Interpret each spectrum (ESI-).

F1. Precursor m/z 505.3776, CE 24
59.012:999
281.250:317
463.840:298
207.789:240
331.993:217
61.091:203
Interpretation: Ranked ion formulas (unconfirmed): C27H53O8-, score 0.14. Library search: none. It comes off at 8.1 min.

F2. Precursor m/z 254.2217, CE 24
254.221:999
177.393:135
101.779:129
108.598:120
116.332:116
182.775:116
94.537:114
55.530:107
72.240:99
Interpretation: Ion formula probably C16H29O2-. The selected precursor is its M+1 isotope peak. It comes off at 8.1 min.

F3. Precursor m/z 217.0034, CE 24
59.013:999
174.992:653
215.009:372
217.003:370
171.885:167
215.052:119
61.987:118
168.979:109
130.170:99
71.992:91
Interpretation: Mass differences fit C2H2O to 174.992. No confident formula. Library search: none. It comes off at 8.1 min.

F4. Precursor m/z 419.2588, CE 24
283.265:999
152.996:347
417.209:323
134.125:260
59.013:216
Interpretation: Ion formula probably C21H40O6P-. This scan alone may not settle the call. Estimated probability 0.70. It comes off at 8.1 min.
Candidates for C21H41O6P [M-H]-, with the chance of each: CPA(18:0/0:0), CCCCCCCCCCCCCCCCCC(=O)OCC1COP(=O)(O)O1: 30%; none of these: 70%
Peak formulas, by exact mass: 283.265 = C18H35O2-; 152.996 = C3H6O5P-; 59.013 = C2H3O2-

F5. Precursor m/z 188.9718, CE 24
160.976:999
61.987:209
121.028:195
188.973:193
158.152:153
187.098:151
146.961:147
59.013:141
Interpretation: Mass differences fit CO to 160.976, C2H2O to 146.961. No confident formula. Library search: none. It comes off at 8.1 min.

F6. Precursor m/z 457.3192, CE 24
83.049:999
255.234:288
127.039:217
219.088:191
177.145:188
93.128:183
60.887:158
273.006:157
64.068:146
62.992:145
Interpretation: Ion formula probably C25H45O7-. It comes off at 8.1 min.
Peak formulas, by exact mass: 255.234 = C16H31O2-; 219.088 = C9H15O6-; 127.039 = C6H7O3-; 83.049 = C5H7O-

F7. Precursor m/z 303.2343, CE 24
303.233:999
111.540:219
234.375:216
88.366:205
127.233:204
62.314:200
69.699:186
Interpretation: Composition C20H31O2-; not identified further. This scan alone may not settle the call. Much of the strong signal is not assigned to this ion. It comes off at 8.2 min.

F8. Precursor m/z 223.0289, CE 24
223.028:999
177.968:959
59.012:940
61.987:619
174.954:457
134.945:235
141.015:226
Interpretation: Reads as inorganic or metal-containing ion. Estimated probability 0.80. It comes off at 8.2 min.

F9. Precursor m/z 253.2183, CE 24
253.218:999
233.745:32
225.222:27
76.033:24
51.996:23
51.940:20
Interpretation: C16H29O2-; most likely C16H30O2 as [M-H]-. No structure assigned. This scan alone may not settle the call. Estimated probability 0.79. It comes off at 8.2 min.
Peak formulas, by exact mass: 253.218 = C16H29O2- (precursor); 225.222 = C15H29O- loss of CO

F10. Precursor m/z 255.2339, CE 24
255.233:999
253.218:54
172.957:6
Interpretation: Ion formula probably C16H31O2-. This scan alone may not settle the call. It comes off at 8.2 min.

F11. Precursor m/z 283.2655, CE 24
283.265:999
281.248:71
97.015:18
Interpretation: C18H35O2-; most likely C18H36O2 as [M-H]-. No structure assigned. It comes off at 8.3 min.

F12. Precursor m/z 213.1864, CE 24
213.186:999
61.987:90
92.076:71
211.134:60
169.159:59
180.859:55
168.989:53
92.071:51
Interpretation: Ion formula probably C13H25O2-. This scan alone may not settle the call. It comes off at 8.3 min.

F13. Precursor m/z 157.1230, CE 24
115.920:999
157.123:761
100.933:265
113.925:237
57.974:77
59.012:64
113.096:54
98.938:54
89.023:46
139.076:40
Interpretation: Ion formula probably C9H17O2-. Much of the strong signal is not assigned to this ion. It comes off at 8.3 min.

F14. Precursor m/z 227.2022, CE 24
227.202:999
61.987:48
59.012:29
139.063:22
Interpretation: Composition C14H27O2-; not identified further. This scan alone may not settle the call. It comes off at 8.3 min.

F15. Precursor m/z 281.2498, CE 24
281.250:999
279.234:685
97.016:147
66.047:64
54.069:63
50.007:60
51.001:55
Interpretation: Ion formula probably C18H33O2-. It comes off at 8.4 min.

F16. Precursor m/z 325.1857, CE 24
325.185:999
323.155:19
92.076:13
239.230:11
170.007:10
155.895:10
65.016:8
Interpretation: Ion formula probably C18H29O3S-. This scan alone may not settle the call. It comes off at 8.4 min.

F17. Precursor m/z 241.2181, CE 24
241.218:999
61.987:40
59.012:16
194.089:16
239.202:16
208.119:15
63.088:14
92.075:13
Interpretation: Ion formula probably C15H29O2-. This scan alone may not settle the call. It comes off at 8.4 min.

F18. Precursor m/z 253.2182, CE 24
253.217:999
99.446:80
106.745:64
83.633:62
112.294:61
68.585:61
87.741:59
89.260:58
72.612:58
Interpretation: Ion formula probably C16H29O2-. This scan alone may not settle the call. It comes off at 8.4 min.

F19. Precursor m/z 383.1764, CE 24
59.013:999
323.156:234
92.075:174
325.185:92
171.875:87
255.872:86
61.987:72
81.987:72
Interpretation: Mass differences fit C2H4O2 to 323.156. No confident formula. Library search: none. It comes off at 8.4 min.

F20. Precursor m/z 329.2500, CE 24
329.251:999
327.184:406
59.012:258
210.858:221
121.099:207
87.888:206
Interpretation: Ion formula probably C22H33O2-. This scan alone may not settle the call. It comes off at 8.4 min.

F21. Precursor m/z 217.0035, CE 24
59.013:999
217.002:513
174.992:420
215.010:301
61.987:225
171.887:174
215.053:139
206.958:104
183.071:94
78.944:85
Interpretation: Mass differences fit C2H2O to 174.992. No confident formula. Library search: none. It comes off at 8.5 min.

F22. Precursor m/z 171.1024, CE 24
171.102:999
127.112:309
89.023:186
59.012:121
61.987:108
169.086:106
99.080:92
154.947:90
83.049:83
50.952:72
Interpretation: Ion formula probably C9H15O3-. This spectrum alone may not be enough to confirm it. Estimated probability 0.67. The spectrum may be mixed. It comes off at 8.5 min.
Peak formulas, by exact mass: 171.102 = C9H15O3- (precursor); 127.112 = C8H15O- loss of CO2; 99.080 = C6H11O- loss of C3H4O2; 89.023 = C3H5O3- loss of C6H10; 83.049 = C5H7O- loss of C4H8O2

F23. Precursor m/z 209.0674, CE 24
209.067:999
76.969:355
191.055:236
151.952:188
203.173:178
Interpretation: Ion formula probably C7H13O7-. This scan alone may not settle the call. It comes off at 8.5 min.

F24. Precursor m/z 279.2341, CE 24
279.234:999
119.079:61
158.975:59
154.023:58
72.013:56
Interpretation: Composition C18H31O2-; not identified further. This scan alone may not settle the call. It comes off at 8.5 min.

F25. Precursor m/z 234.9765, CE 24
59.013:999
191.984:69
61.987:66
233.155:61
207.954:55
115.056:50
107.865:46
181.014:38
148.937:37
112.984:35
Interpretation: Ranked ion formulas (unconfirmed): C6H4ClN2O6-, score 0.55. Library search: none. It comes off at 8.5 min.

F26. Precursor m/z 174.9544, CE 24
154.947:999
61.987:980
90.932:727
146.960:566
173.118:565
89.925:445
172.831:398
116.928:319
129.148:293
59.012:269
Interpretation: Reads as inorganic or metal-containing ion. Estimated probability 0.80. It comes off at 8.5 min.

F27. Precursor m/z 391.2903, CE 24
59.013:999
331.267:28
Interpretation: Ranked ion formulas (unconfirmed): C21H43O4S-, score 0.17. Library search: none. It comes off at 8.5 min.

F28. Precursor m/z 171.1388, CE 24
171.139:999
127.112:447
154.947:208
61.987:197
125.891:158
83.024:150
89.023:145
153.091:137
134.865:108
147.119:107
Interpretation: No confident formula. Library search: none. The spectrum may be mixed. It comes off at 8.5 min.

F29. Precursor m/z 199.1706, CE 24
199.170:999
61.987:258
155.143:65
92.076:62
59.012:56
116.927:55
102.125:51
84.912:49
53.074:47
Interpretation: Composition C12H23O2-; not identified further. This scan alone may not settle the call. It comes off at 8.6 min.

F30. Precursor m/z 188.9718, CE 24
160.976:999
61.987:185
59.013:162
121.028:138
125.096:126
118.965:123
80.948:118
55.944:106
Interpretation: Mass differences fit CO to 160.976. No confident formula. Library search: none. It comes off at 8.7 min.

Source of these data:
Organism or sample type: Homo sapiens
MS platform: Thermo Q Exactive Orbitrap
Study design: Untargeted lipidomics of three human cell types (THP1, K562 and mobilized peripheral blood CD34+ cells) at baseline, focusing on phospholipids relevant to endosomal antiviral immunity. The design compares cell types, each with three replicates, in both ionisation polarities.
This injection: material: cultured cells; genotype: IFITM3 overexpression; strain: K562; chromatography: Reversed phase; ACQUITY UPLC HSS T3 (150 x 2.1mm,1.8um); group: K562 Oe-IFITM3
Title: IFN-inducible phospholipid levels govern endosomal antiviral immunity
